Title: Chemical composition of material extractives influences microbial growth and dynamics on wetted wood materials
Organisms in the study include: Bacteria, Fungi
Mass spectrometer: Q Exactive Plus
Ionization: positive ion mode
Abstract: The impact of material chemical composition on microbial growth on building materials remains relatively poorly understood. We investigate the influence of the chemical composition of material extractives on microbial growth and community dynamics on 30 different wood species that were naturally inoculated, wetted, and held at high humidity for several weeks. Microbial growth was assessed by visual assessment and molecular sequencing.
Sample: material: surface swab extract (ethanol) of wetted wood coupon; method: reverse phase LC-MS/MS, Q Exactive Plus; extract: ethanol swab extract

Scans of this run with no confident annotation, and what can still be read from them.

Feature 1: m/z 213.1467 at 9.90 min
67.0544 23 C5H7+
81.0334 54 C5H5O+
81.0698 13 C6H9+
84.9597 13
93.0698 37 C7H9+
95.0852 47 C7H11+
99.0440 15 C5H7O2+
107.0854 84 C8H11+
109.1010 46 C8H13+
121.1010 49 C9H13+
123.0803 15 C8H11O+
131.9298 39
135.1166 39 C10H15+
137.0963 26 C9H13O+
149.0960 40 C10H13O+
149.1325 35 C11H17+
151.1121 33 C10H15O+
154.9667 23
167.1069 14 C10H15O2+
177.1269 14 C12H17O+
195.1384 43 C12H19O2+
213.1463 100 precursor
Annotation: Ion formula C12H21O3+; adduct and structure open. This scan alone may not settle the call.

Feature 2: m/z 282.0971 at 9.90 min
57.0702 3
107.0489 44 C7H7O+
108.0527 4
119.0857 3
133.0647 25 C9H9O+
141.0033 2
147.0799 12 C10H11O+
149.0234 3
150.0268 6
151.0282 12
161.0950 4
172.1206 2
180.0330 2
187.1118 9
188.1156 4
208.0602 28 C10H10NO4+
226.0708 100 C10H12NO5+
227.0755 4
243.7928 3
Annotation: Best ion formula, uncertain: C13H16NO6+.

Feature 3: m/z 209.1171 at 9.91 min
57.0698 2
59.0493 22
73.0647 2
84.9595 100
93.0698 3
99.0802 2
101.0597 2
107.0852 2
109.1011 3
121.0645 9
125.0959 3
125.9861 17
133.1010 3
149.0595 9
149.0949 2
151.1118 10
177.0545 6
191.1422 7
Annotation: Best ion formula, uncertain: C12H17O3+. Some main peaks are unassigned, so the spectrum may be mixed.

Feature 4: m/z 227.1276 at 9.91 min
73.9446 10
93.0698 30 C7H9+
95.0854 38 C7H11+
96.9608 18
98.9612 18
99.9690 43
101.9644 29
107.0854 27 C8H11+
109.1010 21 C8H13+
117.9798 10
121.1011 22 C9H13+
128.9505 22
135.1165 81 C10H15+
143.9589 33
145.1008 47 C11H13+
145.9293 63
145.9545 24
163.1115 100 C11H15O+
163.9397 59
186.2212 51
209.1172 32 C12H17O3+
227.1270 33 precursor
Annotation: C12H19O4+; most likely C12H18O4 as [M+H]+. No structure assigned.

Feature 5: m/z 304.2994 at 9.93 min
58.0653 8 C3H8N+
69.0698 14 C5H9+
75.0259 8
89.0791 1
91.0541 33 C7H7+
95.0852 1
111.1165 11 C8H15+
118.0315 1
118.1191 1
135.0435 2
137.0594 1
144.1529 1
153.0541 2
163.0383 2
182.8846 1
212.2370 36 C14H30N+
213.2401 2
242.2299 2
283.8625 1
286.2193 29
287.2221 5
304.2991 100 precursor
Annotation: [M]+ of C21H38N; probably Benzododecinium, CCCCCCCCCCCC[N+](C)(C)Cc1ccccc1 or a near isomer. Likely class: Benzene and substituted derivatives.
Possible structures for C21H38N [M]+ (probability): Benzododecinium, CCCCCCCCCCCC[N+](C)(C)Cc1ccccc1 (89%) | not listed (11%)

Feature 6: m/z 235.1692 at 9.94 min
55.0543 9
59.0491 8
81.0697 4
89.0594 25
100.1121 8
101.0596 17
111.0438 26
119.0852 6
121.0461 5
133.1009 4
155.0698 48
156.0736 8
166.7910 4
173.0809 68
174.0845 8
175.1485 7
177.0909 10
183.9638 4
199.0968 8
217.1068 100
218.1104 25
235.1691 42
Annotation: Ion formula C15H23O2+; adduct and structure open. This scan alone may not settle the call. Some main peaks are unassigned, so the spectrum may be mixed.

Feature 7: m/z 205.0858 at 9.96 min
57.0699 11 C4H9+
81.0693 3
82.0659 2
87.0440 100 C4H7O2+
121.9019 2
149.0231 91 C8H5O3+
173.8039 2
Annotation: Tentatively Monobutyl phthalate, CCCCOC(=O)c1ccccc1C(=O)O (C12H14O4, [M+H-H2O]+).
Possible structures for C12H14O4 [M+H-H2O]+ (probability): Monobutyl phthalate, CCCCOC(=O)c1ccccc1C(=O)O (65%) | not listed (35%)

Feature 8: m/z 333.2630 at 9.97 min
67.0542 13 C5H7+
79.0542 5 C6H7+
81.0698 25 C6H9+
93.0699 5 C7H9+
95.0850 25 C7H11+
105.0700 5 C8H9+
107.0490 100 C7H7O+
108.0525 7
109.1012 16 C8H13+
121.1010 5 C9H13+
123.1173 4 C9H15+
133.0646 74 C9H9O+
133.1014 5 C10H13+
134.0680 20
135.1168 6 C10H15+
147.1170 4 C11H15+
149.0601 19
161.1329 4 C12H17+
243.2096 4
261.2215 12 C18H29O+
279.2318 8 C18H31O2+
286.2265 4
Annotation: C18H37O5+; most likely C18H36O5 as [M+H]+. No structure assigned. Likely class: Fatty Acyls. This scan alone may not settle the call.

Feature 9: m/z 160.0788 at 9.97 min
74.0418 9
75.0259 66 C3H7S+
79.9892 5
92.0526 62 C3H10NS+
101.0596 7
103.0540 5
117.0694 9
117.9598 8
118.0316 100 C4H8NOS+
119.9566 6
131.0491 13
131.0853 7
133.0647 31
136.0426 11
Annotation: Best ion formula, uncertain: C7H14NOS+.

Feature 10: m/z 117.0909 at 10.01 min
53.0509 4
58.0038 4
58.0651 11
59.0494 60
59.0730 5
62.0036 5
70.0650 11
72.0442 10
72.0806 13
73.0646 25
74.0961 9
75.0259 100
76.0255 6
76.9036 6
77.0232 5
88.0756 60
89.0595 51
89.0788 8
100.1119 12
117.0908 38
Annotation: Possibly a dimer of the ion at 59.0494. Neutral losses: C2H4 to 89.0595. Fragments with one fitting formula: 89.0595 C4H9O2+, 88.0756 C4H10NO+, 72.0806 C4H10N+, 72.0442 C3H6NO+, 70.0650 C4H8N+, 59.0494 C3H7O+, 58.0651 C3H8N+.

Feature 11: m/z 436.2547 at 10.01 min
55.0544 3
67.0542 4 C5H7+
83.0854 15 C6H11+
95.0859 3
97.1011 8 C7H13+
107.0854 4
111.0803 16 C7H11O+
125.0960 23 C8H13O+
129.1595 3
135.0800 4 C9H11O+
139.0753 8 C8H11O2+
157.0847 44 C8H13O3+
161.8295 3
162.1386 4
171.1016 42 C9H15O3+
213.1118 70 C11H17O4+
227.1274 100 C12H19O4+
228.1308 5
231.1227 44 C11H19O5+
245.1381 51 C12H21O5+
383.2064 14 C20H31O7+
401.2155 16 C20H33O8+
Annotation: Best ion formula, uncertain: C20H38NO9+.

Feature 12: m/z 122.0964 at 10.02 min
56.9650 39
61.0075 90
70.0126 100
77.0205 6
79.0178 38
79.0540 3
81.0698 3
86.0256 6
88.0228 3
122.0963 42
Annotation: Best ion formula, uncertain: C8H12N+. This spectrum alone may not be enough to confirm it. Some main peaks are unassigned, so the spectrum may be mixed.

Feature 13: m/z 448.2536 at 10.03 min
53.0427 5
61.0715 6
62.0940 5
90.0555 5
97.1005 8 C7H13+
105.0696 7 C8H9+
107.0854 8 C8H11+
123.0806 28 C8H11O+
125.0960 24 C8H13O+
141.0909 9 C8H13O2+
151.0754 10 C9H11O2+
169.0861 9 C9H13O3+
171.1015 26 C9H15O3+
180.1045 7
187.0970 8 C9H15O4+
205.9464 7
227.1276 100 C12H19O4+
242.0507 7 C6H12NO9+
243.1234 13 C12H19O5+
245.1387 15 C12H21O5+
249.8174 7
358.2787 6
Annotation: C21H38NO9+; most likely C21H34O9 as [M+NH4]+. No structure assigned.

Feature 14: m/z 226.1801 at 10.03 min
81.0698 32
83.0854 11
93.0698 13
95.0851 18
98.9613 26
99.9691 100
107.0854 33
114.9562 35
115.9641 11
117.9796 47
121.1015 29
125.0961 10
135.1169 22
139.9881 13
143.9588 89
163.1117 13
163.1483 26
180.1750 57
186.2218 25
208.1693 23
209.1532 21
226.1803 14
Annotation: Ion formula C13H24NO2+; adduct and structure open. Some main peaks are unassigned, so the spectrum may be mixed.

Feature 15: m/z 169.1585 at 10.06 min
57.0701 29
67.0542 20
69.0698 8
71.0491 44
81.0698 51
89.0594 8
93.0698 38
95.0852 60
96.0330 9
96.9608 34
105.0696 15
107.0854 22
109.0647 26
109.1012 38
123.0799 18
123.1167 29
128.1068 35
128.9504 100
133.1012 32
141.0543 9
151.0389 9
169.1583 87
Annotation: C11H21O+; most likely C11H20O as [M+H]+. No structure assigned.

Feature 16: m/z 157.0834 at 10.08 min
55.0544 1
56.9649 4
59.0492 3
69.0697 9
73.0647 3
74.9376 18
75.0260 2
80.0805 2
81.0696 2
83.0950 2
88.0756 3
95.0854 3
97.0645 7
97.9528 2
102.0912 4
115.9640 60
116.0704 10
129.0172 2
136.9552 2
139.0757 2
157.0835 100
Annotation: Fragments with one fitting formula: 116.0704 C5H10NO2+, 88.0756 C4H10NO+, 59.0492 C3H7O+.

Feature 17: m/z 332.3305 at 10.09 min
56.0249 3
58.0652 5 C3H8N+
69.0697 4 C5H9+
81.0695 8 C6H9+
85.0578 3
91.0543 41 C7H7+
93.0943 4
95.0855 5 C7H11+
107.0483 11
119.0853 5 C9H11+
120.1192 4
133.0649 8
148.1323 4
149.0591 32
180.9154 4
240.2687 45 C16H34N+
332.3306 100 precursor
Annotation: [M]+ of C23H42N; probably Benzyl-dimethyl-tetradecylammonium, CCCCCCCCCCCCCC[N+](C)(C)Cc1ccccc1 or a near isomer. Likely class: Benzene and substituted derivatives.
Possible structures for C23H42N [M]+ (probability): Benzyl-dimethyl-tetradecylammonium, CCCCCCCCCCCCCC[N+](C)(C)Cc1ccccc1 (89%) | not listed (11%)

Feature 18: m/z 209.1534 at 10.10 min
67.0540 9 C5H7+
69.0695 9 C5H9+
81.0332 16 C5H5O+
81.0695 11 C6H9+
83.0852 8 C6H11+
89.0593 12
93.0698 8 C7H9+
95.0853 16 C7H11+
99.0440 9 C5H7O2+
105.0334 56 C7H5O+
107.0854 13 C8H11+
110.9200 6
119.0852 12 C9H11+
128.9505 30
133.1010 33 C10H13+
135.1167 30 C10H15+
149.0594 100
171.0983 13
175.1130 8 C12H15O+
193.0424 7
193.1220 15 C12H17O2+
195.1228 9
Annotation: C13H21O2+; most likely C13H20O2 as [M+H]+. No structure assigned.
Possible structures for C13H20O2 [M+H]+ (probability): CC(=O)C=CC12OC1(C)CCCC2(C)C (36%) | Carvyl propionate, C=C(C)C1CC=C(C)C(OC(=O)CC)C1 (5%) | not listed (59%)

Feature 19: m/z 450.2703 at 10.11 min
55.0544 7 C4H7+
79.0542 3
97.1011 23 C7H13+
107.0854 7 C8H11+
125.0960 36 C8H13O+
135.0807 6 C9H11O+
143.1075 2
153.0908 3
171.1016 60 C9H15O3+
189.1124 9 C9H17O4+
227.1275 100 C12H19O4+
227.1501 3
228.1311 3
245.1380 89 C12H21O5+
246.1421 3
397.2229 7 C21H33O7+
415.2328 8 C21H35O8+
Annotation: Best ion formula, uncertain: C21H40NO9+.

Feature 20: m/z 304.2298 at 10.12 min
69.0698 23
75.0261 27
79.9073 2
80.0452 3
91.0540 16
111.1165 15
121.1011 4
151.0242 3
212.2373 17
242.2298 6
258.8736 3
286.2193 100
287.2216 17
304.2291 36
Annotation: Neutral losses: H2O to 286.2193. Formula candidates: C19H30NO2+, score 0.79. Top candidate: [M+H]+ of C19H29NO2. Assuming C19H30NO2+: main product ions: 286.2193 C19H28NO+, 121.1011 C9H13+, 111.1165 C8H15+, 91.0540 C7H7+, 69.0698 C5H9+.

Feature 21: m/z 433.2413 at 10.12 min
55.0545 6 C4H7+
67.0540 6 C5H7+
69.0697 4
80.0110 3
83.0855 4 C6H11+
89.9647 3
93.0698 4 C7H9+
97.1013 45 C7H13+
98.9839 3
107.0853 14 C8H11+
109.1014 3
123.0803 3
125.0960 56 C8H13O+
135.0809 6 C9H11O+
153.0908 6 C9H13O2+
171.1015 73 C9H15O3+
189.1126 13 C9H17O4+
227.1277 100 C12H19O4+
245.1380 53 C12H21O5+
299.1111 4
Annotation: Best ion formula, uncertain: C21H37O9+.

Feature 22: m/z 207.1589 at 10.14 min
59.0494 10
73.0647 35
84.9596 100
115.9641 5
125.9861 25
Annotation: C10H23O4+; most likely C10H22O4 as [M+H]+. No structure assigned. Some main peaks are unassigned, so the spectrum may be mixed.
